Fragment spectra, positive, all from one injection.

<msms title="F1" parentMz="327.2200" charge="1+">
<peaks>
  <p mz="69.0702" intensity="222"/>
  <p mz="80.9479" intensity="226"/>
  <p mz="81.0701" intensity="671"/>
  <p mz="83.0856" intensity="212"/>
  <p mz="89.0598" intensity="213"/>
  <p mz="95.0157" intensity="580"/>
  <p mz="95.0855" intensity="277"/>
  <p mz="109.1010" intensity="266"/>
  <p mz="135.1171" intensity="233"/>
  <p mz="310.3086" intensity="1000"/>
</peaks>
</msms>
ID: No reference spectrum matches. No formula scored well. By mass alone: 135.1171 C10H15+, 109.1010 C8H13+, 95.0855 C7H11+, 89.0598 C4H9O2+, 83.0856 C6H11+, 81.0701 C6H9+, 69.0702 C5H9+. Possible markers: 89.0598 (polyethylene glycol unit). Retention 4.5 min.

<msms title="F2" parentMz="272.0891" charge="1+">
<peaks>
  <p mz="69.0705" intensity="68" assignment="C5H9+"/>
  <p mz="81.0700" intensity="108" assignment="C6H9+"/>
  <p mz="84.9594" intensity="223"/>
  <p mz="93.0699" intensity="82" assignment="C7H9+"/>
  <p mz="109.1009" intensity="69" assignment="C8H13+"/>
  <p mz="127.0760" intensity="66" assignment="C7H11O2+"/>
  <p mz="174.8997" intensity="78"/>
  <p mz="192.9104" intensity="78"/>
  <p mz="248.9013" intensity="68"/>
  <p mz="272.0891" intensity="1000" assignment="C10H19KNO5+ (precursor)"/>
</peaks>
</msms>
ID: Ion formula probably C10H19KNO5+. Another ion of the same compound would help confirm this. Retention 0.7 min.

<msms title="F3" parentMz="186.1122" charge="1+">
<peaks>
  <p mz="81.0699" intensity="258" assignment="C6H9+"/>
  <p mz="84.9598" intensity="1000"/>
  <p mz="87.0442" intensity="231" assignment="C4H7O2+ (C5H9NO lost)"/>
  <p mz="88.0217" intensity="296"/>
  <p mz="95.0854" intensity="215" assignment="C7H11+ (C2H5NO3 lost)"/>
  <p mz="101.0597" intensity="833" assignment="C5H9O2+ (C4H7NO lost)"/>
  <p mz="102.9705" intensity="214"/>
  <p mz="123.0804" intensity="391" assignment="C8H11O+ (CH5NO2 lost)"/>
  <p mz="141.0907" intensity="284" assignment="C8H13O2+ (CH3NO lost)"/>
  <p mz="186.1134" intensity="236" assignment="C9H16NO3+ (precursor)"/>
</peaks>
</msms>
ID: Ion C9H16NO3+, likely [M+H]+ of C9H15NO3; structure open. Retention 3.3 min.

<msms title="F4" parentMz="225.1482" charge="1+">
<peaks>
  <p mz="93.0701" intensity="257" assignment="C7H9+"/>
  <p mz="99.0440" intensity="670" assignment="C5H7O2+"/>
  <p mz="109.0651" intensity="340" assignment="C7H9O+"/>
  <p mz="121.1011" intensity="535" assignment="C9H13+"/>
  <p mz="149.0963" intensity="674" assignment="C10H13O+ (C3H8O2 lost)"/>
  <p mz="155.9747" intensity="568"/>
  <p mz="158.0816" intensity="326"/>
  <p mz="200.9715" intensity="589"/>
  <p mz="207.1370" intensity="1000" assignment="C13H19O2+ (H2O lost)"/>
  <p mz="225.1478" intensity="294" assignment="C13H21O3+ (precursor)"/>
</peaks>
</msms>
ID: Ion C13H21O3+, likely [M+H]+ of C13H20O3; structure open. Retention 1.1 min.

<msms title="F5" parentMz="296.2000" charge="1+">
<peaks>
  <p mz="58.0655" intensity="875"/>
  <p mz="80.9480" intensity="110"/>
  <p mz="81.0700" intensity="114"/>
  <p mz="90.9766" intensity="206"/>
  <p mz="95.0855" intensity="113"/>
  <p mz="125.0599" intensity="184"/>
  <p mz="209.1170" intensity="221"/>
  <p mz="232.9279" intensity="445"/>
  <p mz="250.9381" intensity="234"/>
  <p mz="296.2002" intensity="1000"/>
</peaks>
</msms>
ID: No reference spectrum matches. No formula scored well. By mass alone: 95.0855 C7H11+, 81.0700 C6H9+, 58.0655 C3H8N+. Retention 2.6 min.

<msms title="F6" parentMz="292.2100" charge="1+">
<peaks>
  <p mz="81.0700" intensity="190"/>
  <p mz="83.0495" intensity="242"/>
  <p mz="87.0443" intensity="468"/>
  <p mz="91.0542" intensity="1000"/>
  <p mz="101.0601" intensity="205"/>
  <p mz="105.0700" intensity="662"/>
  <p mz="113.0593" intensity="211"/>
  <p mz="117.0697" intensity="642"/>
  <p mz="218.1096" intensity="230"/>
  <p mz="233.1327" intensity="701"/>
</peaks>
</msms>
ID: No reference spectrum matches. No formula scored well. By mass alone: 117.0697 C9H9+, 105.0700 C8H9+, 91.0542 C7H7+, 87.0443 C4H7O2+, 83.0495 C5H7O+, 81.0700 C6H9+. Possible markers: 91.0542 (benzyl or tropylium). Retention 3.0 min.

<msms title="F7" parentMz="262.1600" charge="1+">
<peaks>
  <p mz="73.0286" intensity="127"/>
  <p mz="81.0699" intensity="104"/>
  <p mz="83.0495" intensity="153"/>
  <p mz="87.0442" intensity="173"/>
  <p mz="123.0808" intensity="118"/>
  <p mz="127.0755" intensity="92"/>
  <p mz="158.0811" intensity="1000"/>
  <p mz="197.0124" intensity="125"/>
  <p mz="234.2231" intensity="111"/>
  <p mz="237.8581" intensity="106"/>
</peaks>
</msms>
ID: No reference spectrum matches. No formula scored well. By mass alone: 87.0442 C4H7O2+, 83.0495 C5H7O+, 81.0699 C6H9+, 73.0286 C3H5O2+. Retention 2.0 min.

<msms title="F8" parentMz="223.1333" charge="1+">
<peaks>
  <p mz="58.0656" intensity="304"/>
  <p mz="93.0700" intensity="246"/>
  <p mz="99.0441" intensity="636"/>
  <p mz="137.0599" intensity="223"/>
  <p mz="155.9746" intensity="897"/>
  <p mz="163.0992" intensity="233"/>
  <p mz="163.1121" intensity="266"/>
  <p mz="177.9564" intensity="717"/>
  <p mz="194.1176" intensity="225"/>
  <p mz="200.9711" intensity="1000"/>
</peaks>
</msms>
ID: Ion formula probably C13H19O3+. Retention 0.5 min.

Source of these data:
Species: Homo sapiens
Instrument: Q Exactive
Extract: ethanol-water (9:1)
Run type: standard
Method: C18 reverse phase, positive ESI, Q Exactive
